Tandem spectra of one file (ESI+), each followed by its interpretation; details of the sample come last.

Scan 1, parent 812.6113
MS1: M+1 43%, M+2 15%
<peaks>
107.089 6.47,
109.100 2.05,
121.100 3.03,
121.105 4.42,
161.117 18.76 C8H17O3+,
165.126 2.24,
174.137 1.99,
184.076 46.36 C12H10NO+,
252.177 1.99,
261.216 3.39,
671.554 46.80 C43H76O3P+,
671.598 100.00 C44H79O4+,
672.598 68.51,
672.676 5.57,
672.837 2.18,
673.605 10.12,
674.566 2.43,
686.607 2.05
</peaks>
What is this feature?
Best ion formula, uncertain: C46H87NO8P+. Likely class: Glycerophospholipids. Confidence 0.79. Eluted at 5.5 min. CE 20.

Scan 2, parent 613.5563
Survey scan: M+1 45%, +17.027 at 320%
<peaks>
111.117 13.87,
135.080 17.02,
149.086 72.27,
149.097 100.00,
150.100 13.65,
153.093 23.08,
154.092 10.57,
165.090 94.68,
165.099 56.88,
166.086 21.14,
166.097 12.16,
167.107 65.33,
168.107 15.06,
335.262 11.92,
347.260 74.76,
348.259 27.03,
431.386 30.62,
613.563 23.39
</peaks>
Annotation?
C41H73O3+; most likely C41H72O3 as [M+H]+. No structure assigned. Eluted at 7.6 min. CE 20.

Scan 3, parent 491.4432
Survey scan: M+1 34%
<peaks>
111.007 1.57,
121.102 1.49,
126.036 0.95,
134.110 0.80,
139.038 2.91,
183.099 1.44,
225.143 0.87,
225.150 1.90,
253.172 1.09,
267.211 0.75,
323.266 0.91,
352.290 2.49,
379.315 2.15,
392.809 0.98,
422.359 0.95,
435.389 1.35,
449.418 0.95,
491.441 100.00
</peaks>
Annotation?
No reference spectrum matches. No formula scored well. Small ions: 111.007 C5H3O3+. Eluted at 5.5 min. CE 20.

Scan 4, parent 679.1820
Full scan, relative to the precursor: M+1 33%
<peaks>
147.053 1.46,
209.045 10.82 C10H9O5+,
229.033 2.96,
251.056 1.61 C12H11O6+,
269.068 1.65,
287.063 2.68,
329.088 1.82 C14H17O9+,
337.122 1.51,
373.090 2.34,
391.109 2.71 C12H23O14+,
415.086 1.27,
415.110 2.18 C14H23O14+,
433.111 17.02,
434.120 3.00,
446.236 1.26,
619.158 1.29,
660.439 3.43,
679.184 100.00 precursor
</peaks>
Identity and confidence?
Best ion formula, uncertain: C29H36NaO17+. Confidence 0.63. Eluted at 0.2 min. CE 20.

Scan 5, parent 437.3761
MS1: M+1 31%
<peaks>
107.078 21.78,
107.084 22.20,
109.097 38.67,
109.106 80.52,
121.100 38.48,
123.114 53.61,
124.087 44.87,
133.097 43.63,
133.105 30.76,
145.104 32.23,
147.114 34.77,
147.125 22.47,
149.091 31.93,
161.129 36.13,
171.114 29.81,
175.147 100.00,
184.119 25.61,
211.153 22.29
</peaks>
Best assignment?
Best ion formula, uncertain: C31H49O+. Some main peaks are unassigned, so the spectrum may be mixed. Eluted at 8.2 min. CE 20.

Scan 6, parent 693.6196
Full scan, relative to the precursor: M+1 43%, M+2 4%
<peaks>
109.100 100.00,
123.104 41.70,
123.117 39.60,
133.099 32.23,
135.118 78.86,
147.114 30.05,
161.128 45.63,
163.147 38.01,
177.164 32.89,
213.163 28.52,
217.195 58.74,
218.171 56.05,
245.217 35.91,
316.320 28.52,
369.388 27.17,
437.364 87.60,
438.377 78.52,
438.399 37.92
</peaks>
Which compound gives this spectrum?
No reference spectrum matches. No formula scored well. Small ions: 135.118 C10H15+, 123.117 C9H15+. Eluted at 8.3 min. CE 20.

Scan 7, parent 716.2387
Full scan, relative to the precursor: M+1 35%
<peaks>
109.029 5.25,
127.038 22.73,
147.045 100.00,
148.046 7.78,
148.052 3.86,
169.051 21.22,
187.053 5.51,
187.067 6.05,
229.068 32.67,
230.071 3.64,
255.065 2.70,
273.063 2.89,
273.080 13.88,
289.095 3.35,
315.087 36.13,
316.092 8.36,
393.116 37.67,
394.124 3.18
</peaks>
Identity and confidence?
Composition C31H42NO18+; not identified further. Eluted at 0.3 min. CE 20.

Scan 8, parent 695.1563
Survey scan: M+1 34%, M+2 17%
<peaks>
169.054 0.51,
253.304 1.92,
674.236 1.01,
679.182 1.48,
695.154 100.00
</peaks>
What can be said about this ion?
Composition C29H36KO17+; not identified further. Another ion of the same compound would help confirm this. Eluted at 0.2 min. CE 20.

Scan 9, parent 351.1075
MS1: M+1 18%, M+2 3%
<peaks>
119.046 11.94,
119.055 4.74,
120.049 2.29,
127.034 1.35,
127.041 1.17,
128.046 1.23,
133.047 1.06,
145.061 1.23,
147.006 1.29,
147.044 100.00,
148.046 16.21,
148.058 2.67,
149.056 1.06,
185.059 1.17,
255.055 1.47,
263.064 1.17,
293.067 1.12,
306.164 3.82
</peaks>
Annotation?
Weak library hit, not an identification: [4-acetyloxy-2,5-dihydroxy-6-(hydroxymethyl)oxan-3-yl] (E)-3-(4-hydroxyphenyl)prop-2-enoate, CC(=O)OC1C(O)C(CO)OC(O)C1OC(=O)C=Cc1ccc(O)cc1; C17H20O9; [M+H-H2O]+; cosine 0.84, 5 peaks. No formula scored well. Eluted at 0.3 min. CE 20.

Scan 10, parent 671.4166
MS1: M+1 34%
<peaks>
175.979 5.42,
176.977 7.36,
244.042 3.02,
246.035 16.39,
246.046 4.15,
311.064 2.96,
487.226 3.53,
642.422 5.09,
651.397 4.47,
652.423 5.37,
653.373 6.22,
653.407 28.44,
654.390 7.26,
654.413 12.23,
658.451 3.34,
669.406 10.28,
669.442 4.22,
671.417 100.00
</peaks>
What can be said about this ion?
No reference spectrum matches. No formula scored well. Mass differences fit NH3 to 654.390, H2O to 653.407. Eluted at 5.3 min. CE 20.

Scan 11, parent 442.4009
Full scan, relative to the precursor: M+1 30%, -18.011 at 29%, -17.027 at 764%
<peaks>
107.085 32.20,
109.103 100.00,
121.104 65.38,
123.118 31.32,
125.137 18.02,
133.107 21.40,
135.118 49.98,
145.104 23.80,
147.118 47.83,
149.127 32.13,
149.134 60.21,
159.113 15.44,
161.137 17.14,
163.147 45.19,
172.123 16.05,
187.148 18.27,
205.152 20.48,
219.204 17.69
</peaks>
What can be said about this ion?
Composition C30H52NO+; not identified further. Another ion of the same compound would help confirm this. Some main peaks are unassigned, so the spectrum may be mixed. Eluted at 4.5 min. CE 20.

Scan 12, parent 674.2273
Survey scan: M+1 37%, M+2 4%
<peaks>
109.029 11.32 C6H5O2+,
127.039 20.00 C6H7O3+,
129.039 8.18,
147.045 100.00,
148.049 13.93,
169.051 12.57 C11H7NO+•,
187.047 2.49,
187.061 12.14 C8H11O5+,
229.072 7.58 C10H13O6+,
229.084 6.27,
247.080 6.53 C10H15O7+,
255.060 5.16,
273.076 15.83 C15H13O5+,
315.089 18.58 C20H13NO3+•,
316.101 3.59,
351.103 5.16 C24H15O3+,
351.121 4.20 C21H19O5+,
393.118 28.66 C19H21O9+
</peaks>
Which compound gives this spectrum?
Composition C29H40NO17+; not identified further. Likely class: Carboxylic acids and derivatives. Confidence 1.00. Eluted at 0.2 min. CE 20.

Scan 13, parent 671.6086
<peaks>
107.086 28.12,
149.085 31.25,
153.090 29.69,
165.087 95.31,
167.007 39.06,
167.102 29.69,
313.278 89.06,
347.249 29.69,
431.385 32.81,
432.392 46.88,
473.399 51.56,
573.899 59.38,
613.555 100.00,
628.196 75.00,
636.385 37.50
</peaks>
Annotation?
Composition C43H79N2O3+; not identified further. Another ion of the same compound would help confirm this. Eluted at 7.6 min. CE 20.

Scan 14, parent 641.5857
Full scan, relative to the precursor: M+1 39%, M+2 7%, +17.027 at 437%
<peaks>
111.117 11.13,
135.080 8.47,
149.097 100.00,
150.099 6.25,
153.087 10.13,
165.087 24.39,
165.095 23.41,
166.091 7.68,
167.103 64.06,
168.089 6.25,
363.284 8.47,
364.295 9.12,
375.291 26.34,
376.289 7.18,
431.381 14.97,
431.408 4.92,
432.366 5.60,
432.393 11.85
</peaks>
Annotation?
C43H77O3+; most likely C43H76O3 as [M+H]+. No structure assigned. Eluted at 8.1 min. CE 20.

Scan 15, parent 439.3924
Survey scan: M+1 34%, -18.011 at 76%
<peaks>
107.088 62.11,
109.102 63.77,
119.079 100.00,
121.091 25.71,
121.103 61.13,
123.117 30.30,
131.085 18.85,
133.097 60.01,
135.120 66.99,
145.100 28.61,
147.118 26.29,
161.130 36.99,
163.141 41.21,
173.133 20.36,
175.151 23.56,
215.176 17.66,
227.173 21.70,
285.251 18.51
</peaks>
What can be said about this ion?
Best ion formula, uncertain: C31H51O+. Some main peaks are unassigned, so the spectrum may be mixed. Eluted at 8.0 min. CE 20.

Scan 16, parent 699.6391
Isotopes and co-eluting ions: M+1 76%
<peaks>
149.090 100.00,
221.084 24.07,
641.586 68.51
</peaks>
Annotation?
Composition C45H83N2O3+; not identified further. Another ion of the same compound would help confirm this. Some main peaks are unassigned, so the spectrum may be mixed. Eluted at 8.1 min. CE 20.

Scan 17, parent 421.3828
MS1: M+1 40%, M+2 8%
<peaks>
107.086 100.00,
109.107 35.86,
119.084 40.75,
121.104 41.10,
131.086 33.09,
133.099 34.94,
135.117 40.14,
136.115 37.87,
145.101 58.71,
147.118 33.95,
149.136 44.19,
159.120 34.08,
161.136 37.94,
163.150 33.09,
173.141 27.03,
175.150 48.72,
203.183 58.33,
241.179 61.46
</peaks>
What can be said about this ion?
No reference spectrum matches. No formula scored well. Small ions: 135.117 C10H15+, 131.086 C10H11+, 107.086 C8H11+. Eluted at 8.0 min. CE 20.

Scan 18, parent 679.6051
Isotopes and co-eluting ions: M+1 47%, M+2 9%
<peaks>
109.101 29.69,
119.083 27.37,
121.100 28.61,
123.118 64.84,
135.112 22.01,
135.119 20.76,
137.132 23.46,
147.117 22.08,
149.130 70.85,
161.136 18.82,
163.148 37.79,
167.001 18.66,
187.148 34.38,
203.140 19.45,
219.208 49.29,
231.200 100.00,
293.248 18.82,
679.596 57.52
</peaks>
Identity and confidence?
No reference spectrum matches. No formula scored well. Small ions: 163.148 C12H19+, 147.117 C11H15+, 137.132 C10H17+, 135.112 C5H15N2O2+, 123.118 C9H15+, 109.101 C8H13+. Eluted at 7.0 min. CE 20.

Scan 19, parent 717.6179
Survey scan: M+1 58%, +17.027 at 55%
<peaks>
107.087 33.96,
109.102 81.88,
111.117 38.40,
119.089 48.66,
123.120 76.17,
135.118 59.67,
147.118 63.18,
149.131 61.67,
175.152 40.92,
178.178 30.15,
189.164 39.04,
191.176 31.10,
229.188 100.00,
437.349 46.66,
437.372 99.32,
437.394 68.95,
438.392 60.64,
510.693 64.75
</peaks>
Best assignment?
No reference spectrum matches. No formula scored well. Small ions: 111.117 C8H15+, 109.102 C8H13+. Eluted at 7.9 min. CE 20.

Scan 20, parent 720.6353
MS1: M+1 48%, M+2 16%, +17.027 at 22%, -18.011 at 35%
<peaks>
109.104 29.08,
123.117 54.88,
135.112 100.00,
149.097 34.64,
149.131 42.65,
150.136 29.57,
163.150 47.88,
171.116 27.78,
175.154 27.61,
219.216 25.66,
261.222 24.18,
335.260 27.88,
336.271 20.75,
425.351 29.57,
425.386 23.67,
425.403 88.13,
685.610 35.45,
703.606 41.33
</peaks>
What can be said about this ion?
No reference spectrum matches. No formula scored well. Small ions: 149.097 C10H13O+, 135.112 C5H15N2O2+, 123.117 C9H15+. Eluted at 6.8 min. CE 20.

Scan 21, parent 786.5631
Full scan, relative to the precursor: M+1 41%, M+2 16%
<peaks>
121.107 4.09,
149.137 4.77,
159.119 2.90,
184.076 72.17 C12H10NO+,
185.076 15.48,
186.079 3.66,
333.271 11.41,
333.287 13.54,
334.284 7.14,
389.303 36.94 C25H41O3+,
389.318 11.57,
390.307 6.61,
645.541 100.00,
645.712 3.06,
646.545 30.49,
646.576 9.28 C41H76NO4+,
647.548 14.05,
784.556 3.43
</peaks>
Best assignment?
Best ion formula, uncertain: C43H81NO9P+. Confidence 0.83. Eluted at 4.5 min. CE 20.

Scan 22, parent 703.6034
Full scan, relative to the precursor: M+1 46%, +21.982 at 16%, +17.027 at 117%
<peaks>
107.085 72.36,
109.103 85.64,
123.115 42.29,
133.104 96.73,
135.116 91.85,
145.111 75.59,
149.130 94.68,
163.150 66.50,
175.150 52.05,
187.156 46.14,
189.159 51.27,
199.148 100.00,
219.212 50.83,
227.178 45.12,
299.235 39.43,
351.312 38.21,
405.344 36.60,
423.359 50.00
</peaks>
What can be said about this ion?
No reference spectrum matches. No formula scored well. Small ions: 107.085 C8H11+. Eluted at 6.7 min. CE 20.

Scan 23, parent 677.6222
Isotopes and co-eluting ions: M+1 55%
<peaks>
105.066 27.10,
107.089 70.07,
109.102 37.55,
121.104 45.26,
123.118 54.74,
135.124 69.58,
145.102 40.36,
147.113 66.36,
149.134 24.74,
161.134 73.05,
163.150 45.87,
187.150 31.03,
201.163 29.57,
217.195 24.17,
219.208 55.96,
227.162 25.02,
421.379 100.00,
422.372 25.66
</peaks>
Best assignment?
Best ion formula, uncertain: C47H81O2+. Some main peaks are unassigned, so the spectrum may be mixed. Eluted at 7.1 min. CE 20.

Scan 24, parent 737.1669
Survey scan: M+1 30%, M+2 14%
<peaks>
163.035 0.70,
256.050 1.75,
269.074 0.58 C18H14K+,
417.115 0.86 C16H26KO10+,
449.113 1.26 C14H25O16+,
487.356 0.84,
560.110 0.62 C28H25KO10+•,
737.169 100.00 precursor
</peaks>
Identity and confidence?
[M+K]+ of C31H38O18; a weak lead is CC(=O)OCC1OC(OC2(COC(C)=O)OC(CO)C(OC(C)=O)C2OC(=O)C=Cc2ccc(O)cc2)C(O)C(OC(C)=O)C1OC(C)=O or something close to it. Likely class: Carboxylic acids and derivatives. Another ion of the same compound would help confirm this. Confidence 0.52. Eluted at 0.3 min. CE 20.

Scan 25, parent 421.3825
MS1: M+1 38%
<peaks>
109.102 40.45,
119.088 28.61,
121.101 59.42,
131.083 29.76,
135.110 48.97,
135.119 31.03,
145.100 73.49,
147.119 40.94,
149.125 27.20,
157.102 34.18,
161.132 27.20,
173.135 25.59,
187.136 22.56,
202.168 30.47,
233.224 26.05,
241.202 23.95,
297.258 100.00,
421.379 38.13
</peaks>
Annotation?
Best ion formula, uncertain: C31H49+. May be an in-source fragment. Some main peaks are unassigned, so the spectrum may be mixed. Eluted at 7.1 min. CE 20.

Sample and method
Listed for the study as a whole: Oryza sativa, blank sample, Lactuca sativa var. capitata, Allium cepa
MS platform: Waters Xevo G2 Q-Tof
This injection: organism: Musa x paradisiaca; tissue: pericarp
Dataset: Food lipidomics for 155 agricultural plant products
